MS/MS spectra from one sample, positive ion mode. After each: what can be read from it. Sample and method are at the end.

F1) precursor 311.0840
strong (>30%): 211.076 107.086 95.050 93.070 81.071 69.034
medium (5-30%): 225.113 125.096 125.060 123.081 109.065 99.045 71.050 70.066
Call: Fragments with one fitting formula: 107.086 C8H11+, 99.045 C5H7O2+, 93.070 C7H9+, 81.071 C6H9+, 71.050 C4H7O+, 70.066 C4H8N+, 69.034 C4H5O+. No confident formula. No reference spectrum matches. Elutes at 163 s.

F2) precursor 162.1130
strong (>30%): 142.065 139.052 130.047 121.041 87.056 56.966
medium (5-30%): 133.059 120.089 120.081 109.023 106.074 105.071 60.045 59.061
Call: Tentative composition C7H16NO3+. Some main peaks are unassigned, so the spectrum may be mixed. Elutes at 163 s.

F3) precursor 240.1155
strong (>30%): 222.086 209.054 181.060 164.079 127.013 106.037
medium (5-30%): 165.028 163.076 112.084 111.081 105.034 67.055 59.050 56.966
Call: Fragments with one fitting formula: 67.055 C5H7+, 59.050 C3H7O+. No confident formula. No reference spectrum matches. Elutes at 163 s.

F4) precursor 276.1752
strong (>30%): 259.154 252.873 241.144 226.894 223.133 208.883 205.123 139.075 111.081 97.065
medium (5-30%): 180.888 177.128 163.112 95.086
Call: Fragments with one fitting formula: 97.065 C6H9O+, 95.086 C7H11+. No confident formula. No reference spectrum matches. Elutes at 163 s.

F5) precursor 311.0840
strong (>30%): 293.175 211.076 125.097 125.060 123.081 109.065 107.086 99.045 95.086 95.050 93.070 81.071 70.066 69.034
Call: Fragments with one fitting formula: 109.065 C7H9O+, 107.086 C8H11+, 95.086 C7H11+, 95.050 C6H7O+, 93.070 C7H9+, 81.071 C6H9+, 70.066 C4H8N+, 69.034 C4H5O+. No confident formula. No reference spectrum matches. Elutes at 163 s.

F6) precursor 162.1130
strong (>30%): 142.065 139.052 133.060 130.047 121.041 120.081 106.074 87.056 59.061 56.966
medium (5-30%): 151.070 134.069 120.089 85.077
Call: Tentative composition C7H16NO3+. Some main peaks are unassigned, so the spectrum may be mixed. Elutes at 163 s.

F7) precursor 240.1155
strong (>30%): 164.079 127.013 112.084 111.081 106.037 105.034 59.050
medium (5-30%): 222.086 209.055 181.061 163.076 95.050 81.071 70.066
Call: Fragments with one fitting formula: 95.050 C6H7O+, 81.071 C6H9+, 70.066 C4H8N+, 59.050 C3H7O+. No confident formula. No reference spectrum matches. Elutes at 163 s.

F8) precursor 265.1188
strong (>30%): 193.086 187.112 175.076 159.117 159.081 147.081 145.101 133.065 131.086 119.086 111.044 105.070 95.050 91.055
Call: Likely Phenylacetylglutamine, NC(=O)CCC(NC(=O)Cc1ccccc1)C(=O)O (C13H16N2O4, [M+H]+). Likely class: Carboxylic acids and derivatives. This scan alone may not settle the call. (p = 0.72). Elutes at 163 s.
Fragment ions: 193.086 = C11H13O3+ (loss of C2H4N2O); 175.076 = C11H11O2+ (loss of C2H6N2O2); 159.117 = C12H15+; 159.081 = C11H11O+; 147.081 = C10H11O+; 145.101 = C11H13+; 133.065 = C9H9O+; 131.086 = C10H11+; 119.086 = C9H11+; 111.044 = C6H7O2+; 105.070 = C8H9+; 95.050 = C6H7O+; 91.055 = C7H7+ benzyl/tropylium
Chance of each structure for C13H16N2O4 [M+H]+: Phenylacetylglutamine, NC(=O)CCC(NC(=O)Cc1ccccc1)C(=O)O, p=0.72; other, p=0.28

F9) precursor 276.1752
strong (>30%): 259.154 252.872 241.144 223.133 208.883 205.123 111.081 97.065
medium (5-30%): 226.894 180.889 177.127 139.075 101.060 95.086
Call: Fragments with one fitting formula: 97.065 C6H9O+, 95.086 C7H11+. No confident formula. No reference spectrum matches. Elutes at 164 s.

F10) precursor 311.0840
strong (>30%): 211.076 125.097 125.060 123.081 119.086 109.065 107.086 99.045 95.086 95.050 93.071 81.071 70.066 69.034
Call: Fragments with one fitting formula: 119.086 C9H11+, 107.086 C8H11+, 99.045 C5H7O2+, 95.086 C7H11+, 95.050 C6H7O+, 93.071 C7H9+, 81.071 C6H9+, 70.066 C4H8N+, 69.034 C4H5O+. No confident formula. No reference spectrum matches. Elutes at 164 s.

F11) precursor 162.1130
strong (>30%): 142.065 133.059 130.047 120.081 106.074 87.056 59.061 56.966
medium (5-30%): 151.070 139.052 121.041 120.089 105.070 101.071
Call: Tentative composition C7H16NO3+. Some main peaks are unassigned, so the spectrum may be mixed. Elutes at 164 s.

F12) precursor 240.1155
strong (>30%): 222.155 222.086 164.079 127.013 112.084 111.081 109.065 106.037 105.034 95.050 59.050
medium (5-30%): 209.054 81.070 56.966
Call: Fragments with one fitting formula: 95.050 C6H7O+, 81.070 C6H9+, 59.050 C3H7O+. No confident formula. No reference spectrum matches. Elutes at 164 s.

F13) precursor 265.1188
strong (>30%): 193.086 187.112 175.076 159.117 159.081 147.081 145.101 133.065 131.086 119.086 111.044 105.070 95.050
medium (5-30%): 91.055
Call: Likely Phenylacetylglutamine, NC(=O)CCC(NC(=O)Cc1ccccc1)C(=O)O (C13H16N2O4, [M+H]+). Likely class: Carboxylic acids and derivatives. This scan alone may not settle the call. (p = 0.72). Elutes at 164 s.
Fragment ions: 193.086 = C11H13O3+ (loss of C2H4N2O); 175.076 = C11H11O2+ (loss of C2H6N2O2); 159.117 = C12H15+; 159.081 = C11H11O+; 147.081 = C10H11O+; 145.101 = C11H13+; 133.065 = C9H9O+; 131.086 = C10H11+; 119.086 = C9H11+; 111.044 = C6H7O2+; 105.070 = C8H9+; 95.050 = C6H7O+; 91.055 = C7H7+ benzyl/tropylium
Chance of each structure for C13H16N2O4 [M+H]+: Phenylacetylglutamine, NC(=O)CCC(NC(=O)Cc1ccccc1)C(=O)O, p=0.72; other, p=0.28

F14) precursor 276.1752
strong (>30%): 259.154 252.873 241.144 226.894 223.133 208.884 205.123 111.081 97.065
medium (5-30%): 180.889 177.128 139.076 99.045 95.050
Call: Fragments with one fitting formula: 99.045 C5H7O2+. No confident formula. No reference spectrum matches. Elutes at 164 s.

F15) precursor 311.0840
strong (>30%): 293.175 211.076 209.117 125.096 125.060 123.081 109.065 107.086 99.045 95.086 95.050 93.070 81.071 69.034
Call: Fragments with one fitting formula: 107.086 C8H11+, 99.045 C5H7O2+, 95.086 C7H11+, 95.050 C6H7O+, 93.070 C7H9+, 81.071 C6H9+, 69.034 C4H5O+. No confident formula. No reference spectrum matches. Elutes at 164 s.

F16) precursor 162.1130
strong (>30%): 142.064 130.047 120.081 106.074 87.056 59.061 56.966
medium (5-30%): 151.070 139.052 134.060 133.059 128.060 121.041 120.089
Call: Tentative composition C7H16NO3+. Some main peaks are unassigned, so the spectrum may be mixed. Elutes at 165 s.

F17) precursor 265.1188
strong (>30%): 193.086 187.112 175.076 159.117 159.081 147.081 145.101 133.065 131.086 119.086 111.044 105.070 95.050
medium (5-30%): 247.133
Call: Likely Phenylacetylglutamine, NC(=O)CCC(NC(=O)Cc1ccccc1)C(=O)O (C13H16N2O4, [M+H]+). Likely class: Carboxylic acids and derivatives. This scan alone may not settle the call. (p = 0.72). Elutes at 165 s.
Fragment ions: 193.086 = C11H13O3+ (loss of C2H4N2O); 175.076 = C11H11O2+ (loss of C2H6N2O2); 159.117 = C12H15+; 159.081 = C11H11O+; 147.081 = C10H11O+; 145.101 = C11H13+; 133.065 = C9H9O+; 131.086 = C10H11+; 119.086 = C9H11+; 111.044 = C6H7O2+; 105.070 = C8H9+; 95.050 = C6H7O+
Chance of each structure for C13H16N2O4 [M+H]+: Phenylacetylglutamine, NC(=O)CCC(NC(=O)Cc1ccccc1)C(=O)O, p=0.72; other, p=0.28

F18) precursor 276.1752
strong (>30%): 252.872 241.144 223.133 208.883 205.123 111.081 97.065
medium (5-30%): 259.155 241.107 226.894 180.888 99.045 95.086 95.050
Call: Fragments with one fitting formula: 95.086 C7H11+. No confident formula. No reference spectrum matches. Elutes at 165 s.

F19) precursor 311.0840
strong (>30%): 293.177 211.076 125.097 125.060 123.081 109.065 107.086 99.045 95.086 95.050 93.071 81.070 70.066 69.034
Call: Fragments with one fitting formula: 109.065 C7H9O+, 107.086 C8H11+, 95.086 C7H11+, 93.071 C7H9+, 81.070 C6H9+, 70.066 C4H8N+, 69.034 C4H5O+. No confident formula. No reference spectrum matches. Elutes at 165 s.

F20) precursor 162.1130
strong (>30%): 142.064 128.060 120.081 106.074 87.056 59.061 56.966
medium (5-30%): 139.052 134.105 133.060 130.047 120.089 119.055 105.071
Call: Tentative composition C7H16NO3+. This scan alone may not settle the call. Some main peaks are unassigned, so the spectrum may be mixed. Elutes at 165 s.

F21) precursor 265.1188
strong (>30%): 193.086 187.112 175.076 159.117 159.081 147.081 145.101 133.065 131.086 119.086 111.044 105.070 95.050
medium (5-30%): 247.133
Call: Likely Phenylacetylglutamine, NC(=O)CCC(NC(=O)Cc1ccccc1)C(=O)O (C13H16N2O4, [M+H]+). Likely class: Carboxylic acids and derivatives. This scan alone may not settle the call. (p = 0.72). Elutes at 165 s.
Fragment ions: 193.086 = C11H13O3+ (loss of C2H4N2O); 175.076 = C11H11O2+ (loss of C2H6N2O2); 159.117 = C12H15+; 159.081 = C11H11O+; 147.081 = C10H11O+; 145.101 = C11H13+; 133.065 = C9H9O+; 131.086 = C10H11+; 119.086 = C9H11+; 111.044 = C6H7O2+; 105.070 = C8H9+; 95.050 = C6H7O+
Chance of each structure for C13H16N2O4 [M+H]+: Phenylacetylglutamine, NC(=O)CCC(NC(=O)Cc1ccccc1)C(=O)O, p=0.72; other, p=0.28

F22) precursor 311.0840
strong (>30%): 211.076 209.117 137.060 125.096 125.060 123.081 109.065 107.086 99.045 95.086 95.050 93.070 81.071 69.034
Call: Fragments with one fitting formula: 107.086 C8H11+, 99.045 C5H7O2+, 95.086 C7H11+, 93.070 C7H9+, 81.071 C6H9+, 69.034 C4H5O+. No confident formula. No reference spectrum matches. Elutes at 166 s.

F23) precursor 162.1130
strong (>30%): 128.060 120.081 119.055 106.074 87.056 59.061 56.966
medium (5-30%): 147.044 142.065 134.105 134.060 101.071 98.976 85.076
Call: Tentative composition C7H16NO3+. This scan alone may not settle the call. Some main peaks are unassigned, so the spectrum may be mixed. Elutes at 166 s.

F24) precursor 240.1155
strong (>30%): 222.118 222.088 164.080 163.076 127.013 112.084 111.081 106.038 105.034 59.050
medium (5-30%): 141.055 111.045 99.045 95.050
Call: Fragments with one fitting formula: 95.050 C6H7O+, 59.050 C3H7O+. No confident formula. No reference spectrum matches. Elutes at 166 s.

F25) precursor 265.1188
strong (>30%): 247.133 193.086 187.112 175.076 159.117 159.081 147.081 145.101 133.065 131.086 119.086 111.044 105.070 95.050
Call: Likely Phenylacetylglutamine, NC(=O)CCC(NC(=O)Cc1ccccc1)C(=O)O (C13H16N2O4, [M+H]+). Likely class: Carboxylic acids and derivatives. This scan alone may not settle the call. (p = 0.72). Elutes at 166 s.
Fragment ions: 193.086 = C11H13O3+ (loss of C2H4N2O); 175.076 = C11H11O2+ (loss of C2H6N2O2); 159.117 = C12H15+; 159.081 = C11H11O+; 147.081 = C10H11O+; 145.101 = C11H13+; 133.065 = C9H9O+; 131.086 = C10H11+; 119.086 = C9H11+; 111.044 = C6H7O2+; 105.070 = C8H9+; 95.050 = C6H7O+
Chance of each structure for C13H16N2O4 [M+H]+: Phenylacetylglutamine, NC(=O)CCC(NC(=O)Cc1ccccc1)C(=O)O, p=0.72; other, p=0.28

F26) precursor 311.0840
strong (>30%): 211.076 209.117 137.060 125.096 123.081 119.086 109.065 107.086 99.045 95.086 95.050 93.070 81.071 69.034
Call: Fragments with one fitting formula: 119.086 C9H11+, 107.086 C8H11+, 99.045 C5H7O2+, 95.086 C7H11+, 93.070 C7H9+, 81.071 C6H9+, 69.034 C4H5O+. No confident formula. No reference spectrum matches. Elutes at 166 s.

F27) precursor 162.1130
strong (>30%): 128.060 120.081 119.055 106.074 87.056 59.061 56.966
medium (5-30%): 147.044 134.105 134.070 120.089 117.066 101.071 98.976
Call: Tentative composition C7H16NO3+. This scan alone may not settle the call. Some main peaks are unassigned, so the spectrum may be mixed. Elutes at 166 s.

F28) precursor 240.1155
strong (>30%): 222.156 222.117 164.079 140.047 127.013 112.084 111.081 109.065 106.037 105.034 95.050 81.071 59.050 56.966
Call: Fragments with one fitting formula: 95.050 C6H7O+, 81.071 C6H9+, 59.050 C3H7O+. No confident formula. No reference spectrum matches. Elutes at 166 s.

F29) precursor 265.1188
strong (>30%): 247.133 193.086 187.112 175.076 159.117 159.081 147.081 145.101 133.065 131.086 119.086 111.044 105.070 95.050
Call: Likely Phenylacetylglutamine, NC(=O)CCC(NC(=O)Cc1ccccc1)C(=O)O (C13H16N2O4, [M+H]+). Likely class: Carboxylic acids and derivatives. This scan alone may not settle the call. (p = 0.72). Elutes at 166 s.
Fragment ions: 193.086 = C11H13O3+ (loss of C2H4N2O); 175.076 = C11H11O2+ (loss of C2H6N2O2); 159.117 = C12H15+; 159.081 = C11H11O+; 147.081 = C10H11O+; 145.101 = C11H13+; 133.065 = C9H9O+; 131.086 = C10H11+; 119.086 = C9H11+; 111.044 = C6H7O2+; 105.070 = C8H9+; 95.050 = C6H7O+
Chance of each structure for C13H16N2O4 [M+H]+: Phenylacetylglutamine, NC(=O)CCC(NC(=O)Cc1ccccc1)C(=O)O, p=0.72; other, p=0.28

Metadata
Source given for the study: chemicals
Acquired on: Q Exactive Plus
Dose: 100 uM
Material: phenylacetyl L-glutamine
Setting: Floor surface
Time: 10080 min
Title: Swabbing Project Massive Documents data
